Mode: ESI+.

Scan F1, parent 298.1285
- 58.0296|760 (C2H4NO+)
- 61.0292|320
- 69.0343|740 (C4H5O+)
- 85.0290|4160 (C4H5O2+)
- 91.0547|520 (C7H7+)
- 97.0290|900 (C5H5O2+)
- 109.0286|480 (C6H5O2+)
- 118.0654|370
- 119.0732|1429 (C8H9N+•)
- 127.0391|720 (C6H7O3+)
- 136.0757|9999 (C8H10NO+)
- 145.0491|440 (C6H9O4+)
- 163.0392|660 (C9H7O3+)
Annotation: Likely formula C14H19NO6 ([M+H]+, ion C14H20NO6+). Confidence 0.75. CE 27.5.
Candidates for C14H19NO6 [M+H]+, with the chance of each: OCC1OC(ON=CCc2ccccc2)C(O)C(O)C1O 0.44 | something else 0.56

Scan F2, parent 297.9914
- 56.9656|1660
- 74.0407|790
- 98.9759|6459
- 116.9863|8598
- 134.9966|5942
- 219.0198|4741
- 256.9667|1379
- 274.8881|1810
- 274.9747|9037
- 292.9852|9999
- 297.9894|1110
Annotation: Reads as inorganic or metal-containing ion. Confidence 0.80. CE 27.5.

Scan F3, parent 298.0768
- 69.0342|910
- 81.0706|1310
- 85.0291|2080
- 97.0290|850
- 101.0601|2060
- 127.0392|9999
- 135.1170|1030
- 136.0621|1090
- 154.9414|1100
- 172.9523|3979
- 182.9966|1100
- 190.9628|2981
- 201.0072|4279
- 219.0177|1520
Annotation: By mass alone: 136.0621 C5H6N5+, 97.0290 C5H5O2+, 85.0291 C4H5O2+, 81.0706 C6H9+, 69.0342 C4H5O+. CE 27.5.

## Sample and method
Source given for the study: Solidago canadensis
MS platform: Q Exactive
Data set: Reference metabolome of Solidago canadensis, several tissues, redundant spectra removed
